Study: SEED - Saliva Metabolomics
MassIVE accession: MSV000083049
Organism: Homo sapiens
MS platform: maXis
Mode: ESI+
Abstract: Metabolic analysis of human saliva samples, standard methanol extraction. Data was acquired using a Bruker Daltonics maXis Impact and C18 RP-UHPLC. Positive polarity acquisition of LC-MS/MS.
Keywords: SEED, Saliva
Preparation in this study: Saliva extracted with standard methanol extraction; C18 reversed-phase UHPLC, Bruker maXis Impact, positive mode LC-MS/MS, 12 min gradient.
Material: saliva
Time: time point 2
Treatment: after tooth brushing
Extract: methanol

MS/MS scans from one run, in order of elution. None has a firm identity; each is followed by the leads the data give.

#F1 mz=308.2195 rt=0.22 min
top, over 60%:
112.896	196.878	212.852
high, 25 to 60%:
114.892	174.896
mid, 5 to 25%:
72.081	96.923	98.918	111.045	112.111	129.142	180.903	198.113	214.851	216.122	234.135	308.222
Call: Small ions: 112.111 C7H14N+, 72.081 C4H10N+.

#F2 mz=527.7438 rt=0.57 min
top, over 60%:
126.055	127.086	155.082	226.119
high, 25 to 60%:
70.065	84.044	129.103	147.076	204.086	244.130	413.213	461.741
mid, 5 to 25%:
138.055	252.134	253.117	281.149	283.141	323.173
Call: Small ions: 147.076 C5H11N2O3+, 129.103 C6H13N2O+, 84.044 C4H6NO+, 70.065 C4H8N+. Commonly read as 84.044 (glutamate or glutamine fragment), 70.065 (proline immonium), though other structures fit.

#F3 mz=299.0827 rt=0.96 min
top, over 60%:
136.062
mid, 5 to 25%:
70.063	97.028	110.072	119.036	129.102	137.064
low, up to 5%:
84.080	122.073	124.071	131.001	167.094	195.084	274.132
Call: Candidate ion formulas, none certain: C11H15N4O4S+, score 0.09.

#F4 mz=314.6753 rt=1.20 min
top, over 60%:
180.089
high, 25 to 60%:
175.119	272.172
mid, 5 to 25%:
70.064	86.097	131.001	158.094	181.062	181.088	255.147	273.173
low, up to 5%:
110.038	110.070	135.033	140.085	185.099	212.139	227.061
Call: Small ions: 86.097 C5H12N+, 70.064 C4H8N+.

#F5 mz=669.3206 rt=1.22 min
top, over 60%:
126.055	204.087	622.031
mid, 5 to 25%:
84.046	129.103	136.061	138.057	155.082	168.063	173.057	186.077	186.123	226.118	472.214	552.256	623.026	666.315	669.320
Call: Tentative composition C32H49N2O13+. (p = 0.56).
Fragment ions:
- 126.055 C6H8NO2+
- 129.103 C6H13N2O+
- 136.061 C4H10NO4+
- 155.082 C7H11N2O2+
- 186.077 C8H12NO4+
- 204.087 C8H14NO5+
- 669.320 C32H49N2O13+ precursor
Possible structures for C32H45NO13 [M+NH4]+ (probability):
- 17alpha-(N-Acetyl-glucosaminyl)-estradiol 3-glucuronide, CC(=O)NC1C(OC2CCC3C4CCc5cc(OC6OC(C(=O)O)C(O)C(O)C6O)ccc5C4CCC23C)OC(CO)C(O)C1O, p=0.40
- other, p=0.60

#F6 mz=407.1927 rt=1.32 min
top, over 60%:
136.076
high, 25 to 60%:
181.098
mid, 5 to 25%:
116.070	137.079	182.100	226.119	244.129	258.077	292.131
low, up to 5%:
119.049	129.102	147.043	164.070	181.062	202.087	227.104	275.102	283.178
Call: Tentatively Tyr-Gln-Pro, NC(=O)CCC(NC(=O)C(N)Cc1ccc(O)cc1)C(=O)N1CCCC1C(=O)O or a related isomer (C19H26N4O6, [M+H]+). Class: Carboxylic acids and derivatives. (p = 0.56).
Fragment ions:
- 116.070 C5H10NO2+
- 136.076 C8H10NO+
- 147.043 C9H7O2+
- 181.098 C9H13N2O2+
- 202.087 C12H12NO2+
- 226.119 C10H16N3O3+ (C9H11NO3 lost)
- 227.104 C10H15N2O4+ (C9H12N2O2 lost)
- 244.129 C10H18N3O4+ (C9H9NO2 lost)
- 258.077 C14H12NO4+ (C5H15N3O2 lost)
- 275.102 C14H15N2O4+ (C5H12N2O2 lost)
Possible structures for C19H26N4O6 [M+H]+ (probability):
- Tyr-Gln-Pro, NC(=O)CCC(NC(=O)C(N)Cc1ccc(O)cc1)C(=O)N1CCCC1C(=O)O, p=0.56
- other, p=0.44

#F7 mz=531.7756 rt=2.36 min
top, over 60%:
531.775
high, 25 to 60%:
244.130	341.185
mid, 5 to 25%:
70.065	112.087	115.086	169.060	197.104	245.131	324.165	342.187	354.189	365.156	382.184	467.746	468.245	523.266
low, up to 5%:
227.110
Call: Small ions: 115.086 C5H11N2O+, 70.065 C4H8N+. Commonly read as 70.065 (proline immonium), though other structures fit.

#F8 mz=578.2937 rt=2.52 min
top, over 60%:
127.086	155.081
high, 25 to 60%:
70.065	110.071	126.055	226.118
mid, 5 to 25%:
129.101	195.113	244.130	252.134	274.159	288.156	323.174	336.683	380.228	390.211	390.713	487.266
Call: Small ions: 110.071 C5H8N3+, 70.065 C4H8N+. Commonly read as 110.071 (histidine immonium), 70.065 (proline immonium), though other structures fit.

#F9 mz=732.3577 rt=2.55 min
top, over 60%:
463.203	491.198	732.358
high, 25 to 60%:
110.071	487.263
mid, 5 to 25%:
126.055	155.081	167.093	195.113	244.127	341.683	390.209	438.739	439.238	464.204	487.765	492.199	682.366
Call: Small ions: 110.071 C5H8N3+. Commonly read as 110.071 (histidine immonium), though other structures fit.

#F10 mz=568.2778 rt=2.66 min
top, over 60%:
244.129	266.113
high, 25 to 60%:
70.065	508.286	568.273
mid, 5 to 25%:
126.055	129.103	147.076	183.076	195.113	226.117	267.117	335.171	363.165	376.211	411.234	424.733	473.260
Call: Small ions: 147.076 C5H11N2O3+, 70.065 C4H8N+. Commonly read as 70.065 (proline immonium), though other structures fit.

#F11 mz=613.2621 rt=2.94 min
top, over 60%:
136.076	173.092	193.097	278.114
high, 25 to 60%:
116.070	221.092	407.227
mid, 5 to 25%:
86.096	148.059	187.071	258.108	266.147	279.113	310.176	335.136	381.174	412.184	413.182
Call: Small ions: 86.096 C5H12N+. Commonly read as 86.096 (leucine or isoleucine immonium), though other structures fit.

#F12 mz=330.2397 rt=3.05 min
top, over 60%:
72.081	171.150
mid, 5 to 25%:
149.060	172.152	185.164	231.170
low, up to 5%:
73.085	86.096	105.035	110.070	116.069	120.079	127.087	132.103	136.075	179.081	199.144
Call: Ion C16H32N3O4+, likely [M+H]+ of C16H31N3O4; structure open. (p = 0.96).
Fragment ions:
- 72.081 C4H10N+
- 86.096 C5H12N+
- 110.070 C5H8N3+
- 132.103 C6H14NO2+ (C10H18N2O2 lost)
- 149.060 C9H9O2+ (C7H23N3O2 lost)
- 171.150 C9H19N2O+ (C7H13NO3 lost)
- 185.164 C10H21N2O+ (C6H11NO3 lost)
- 231.170 C11H23N2O3+ (C5H9NO lost)
Possible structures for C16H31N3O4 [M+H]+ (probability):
- Val-Val-Leu, CC(C)CC(NC(=O)C(NC(=O)C(N)C(C)C)C(C)C)C(=O)O, p=0.29
- Val-Val-Ile, CCC(C)C(NC(=O)C(NC(=O)C(N)C(C)C)C(C)C)C(=O)O, p=0.18
- other, p=0.53

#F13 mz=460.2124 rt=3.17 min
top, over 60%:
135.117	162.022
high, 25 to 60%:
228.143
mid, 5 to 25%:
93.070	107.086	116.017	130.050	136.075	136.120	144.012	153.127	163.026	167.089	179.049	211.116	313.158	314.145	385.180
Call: Ion C20H34N3O7S+, likely [M+H]+ of C20H33N3O7S; structure open. Class: Carboxylic acids and derivatives. (p = 0.72).
Fragment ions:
- 93.070 C7H9+
- 107.086 C8H11+
- 116.017 C4H6NOS+
- 130.050 C5H8NO3+
- 135.117 C10H15+
- 136.075 C8H10NO+
- 144.012 C5H6NO2S+
- 153.127 C10H17O+
- 162.022 C5H8NO3S+
- 167.089 C10H15S+
- 211.116 C12H19OS+
- 228.143 C12H22NOS+
- 313.158 C15H25N2O3S+ (C5H9NO4 lost)
- 385.180 C18H29N2O5S+ (C2H5NO2 lost)

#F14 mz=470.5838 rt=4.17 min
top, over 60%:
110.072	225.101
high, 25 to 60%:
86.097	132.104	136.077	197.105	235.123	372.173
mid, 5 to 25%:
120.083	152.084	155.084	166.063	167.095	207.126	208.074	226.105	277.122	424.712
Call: Small ions: 86.097 C5H12N+. Commonly read as 86.097 (leucine or isoleucine immonium), though other structures fit.

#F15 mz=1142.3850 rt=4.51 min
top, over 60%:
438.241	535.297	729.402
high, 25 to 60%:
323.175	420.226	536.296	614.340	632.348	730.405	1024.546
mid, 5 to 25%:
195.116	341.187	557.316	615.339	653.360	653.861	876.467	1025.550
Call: Not annotated.

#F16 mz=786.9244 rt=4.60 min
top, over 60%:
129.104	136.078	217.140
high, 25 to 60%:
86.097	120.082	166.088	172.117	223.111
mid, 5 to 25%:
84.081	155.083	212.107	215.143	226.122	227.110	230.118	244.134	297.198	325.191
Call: Small ions: 86.097 C5H12N+, 84.081 C5H10N+. Commonly read as 86.097 (leucine or isoleucine immonium), 84.081 (lysine or pipecolate immonium), though other structures fit.

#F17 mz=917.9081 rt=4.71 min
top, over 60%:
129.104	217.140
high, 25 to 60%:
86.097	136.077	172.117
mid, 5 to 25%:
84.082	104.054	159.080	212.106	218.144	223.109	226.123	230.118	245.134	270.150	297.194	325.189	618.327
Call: Small ions: 136.077 C8H10NO+, 86.097 C5H12N+, 84.082 C5H10N+. Commonly read as 136.077 (tyrosine immonium), 86.097 (leucine or isoleucine immonium), though other structures fit.

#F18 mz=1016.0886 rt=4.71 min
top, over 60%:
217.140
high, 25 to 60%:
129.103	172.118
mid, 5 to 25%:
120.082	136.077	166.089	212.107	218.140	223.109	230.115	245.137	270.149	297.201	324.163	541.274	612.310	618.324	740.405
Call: Small ions: 120.082 C8H10N+.

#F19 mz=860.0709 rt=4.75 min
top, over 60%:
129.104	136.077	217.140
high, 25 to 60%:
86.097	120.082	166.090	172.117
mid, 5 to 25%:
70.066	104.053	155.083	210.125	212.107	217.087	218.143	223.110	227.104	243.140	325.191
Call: Small ions: 86.097 C5H12N+, 70.066 C4H8N+. Commonly read as 86.097 (leucine or isoleucine immonium), 70.066 (proline immonium), though other structures fit.

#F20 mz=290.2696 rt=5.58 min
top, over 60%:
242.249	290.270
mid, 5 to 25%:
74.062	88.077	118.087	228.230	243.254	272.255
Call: Tentative composition C16H36NO3+. (p = 0.50).
Fragment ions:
- 88.077 C4H10NO+
- 118.087 C5H12NO2+ (C11H24O lost)
- 242.249 C15H32NO+ (CH4O2 lost)
- 290.270 C16H36NO3+ precursor
Possible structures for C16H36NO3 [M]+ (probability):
- dodecyl-hydroxy-bis(2-hydroxyethyl)azanium, CCCCCCCCCCCC[N+](O)(CCO)CCO, p=0.43
- other, p=0.57

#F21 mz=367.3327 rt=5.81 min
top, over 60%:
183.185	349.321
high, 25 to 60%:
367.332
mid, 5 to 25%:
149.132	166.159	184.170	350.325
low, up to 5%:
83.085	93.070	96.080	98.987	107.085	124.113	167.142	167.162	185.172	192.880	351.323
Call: Likely 1,13-diazacyclotetracosane-2,14-dione, O=C1CCCCCCCCCCNC(=O)CCCCCCCCCCN1 (C22H42N2O2, [M+H]+). Class: Lactams. (p = 0.76).
Fragment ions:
- 149.132 C11H17+
- 166.159 C11H20N+
- 183.185 C11H23N2+ (C11H20O2 lost)
- 184.170 C11H22NO+ (C11H21NO lost)
- 349.321 C22H41N2O+ (H2O lost)
- 367.332 C22H43N2O2+ precursor
Possible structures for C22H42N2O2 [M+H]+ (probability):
- 1,13-diazacyclotetracosane-2,14-dione, O=C1CCCCCCCCCCNC(=O)CCCCCCCCCCN1, p=0.76
- other, p=0.24

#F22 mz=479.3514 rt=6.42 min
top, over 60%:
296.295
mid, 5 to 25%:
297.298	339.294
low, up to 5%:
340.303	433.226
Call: Likely CCCCCCCCCCCCCCCC(=O)NCCC[N+](C)(C)CC(O)CS(=O)(=O)[O-] or a close isomer (C24H50N2O5S, [M+H]+). (p = 0.73).
Fragment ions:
- 296.295 C19H38NO+ (C5H13NO4S lost)
Possible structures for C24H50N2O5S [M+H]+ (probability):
- CCCCCCCCCCCCCCCC(=O)NCCC[N+](C)(C)CC(O)CS(=O)(=O)[O-], p=0.73
- other, p=0.27

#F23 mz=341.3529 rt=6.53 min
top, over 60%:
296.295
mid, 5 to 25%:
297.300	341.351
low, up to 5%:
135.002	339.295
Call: Ion C21H45N2O+, likely [M+H]+ of C21H44N2O; structure open. Class: Fatty Acyls. (p = 0.70).
Fragment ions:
- 296.295 C19H38NO+ (C2H7N lost)
- 341.351 C21H45N2O+ precursor
Possible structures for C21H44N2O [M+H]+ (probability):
- N-[3-(dimethylamino)propyl]hexadecanamide, CCCCCCCCCCCCCCCC(=O)NCCCN(C)C, p=0.36
- N-[2-(dimethylamino)ethyl]heptadecanamide, CCCCCCCCCCCCCCCCC(=O)NCCN(C)C, p=0.19
- N-[2-(dimethylamino)ethyl]-N-methylhexadecanamide, CCCCCCCCCCCCCCCC(=O)N(C)CCN(C)C, p=0.09
- other, p=0.36

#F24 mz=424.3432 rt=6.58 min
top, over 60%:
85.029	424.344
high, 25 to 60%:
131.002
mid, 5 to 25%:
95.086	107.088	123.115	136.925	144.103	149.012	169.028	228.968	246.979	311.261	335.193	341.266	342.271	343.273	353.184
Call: Ion formula C25H46NO4+; adduct and structure open.

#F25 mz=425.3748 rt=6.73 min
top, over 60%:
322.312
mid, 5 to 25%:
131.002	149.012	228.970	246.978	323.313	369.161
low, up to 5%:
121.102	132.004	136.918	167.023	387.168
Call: Candidate ion formulas, none certain: C25H49N2O3+, score 0.30.
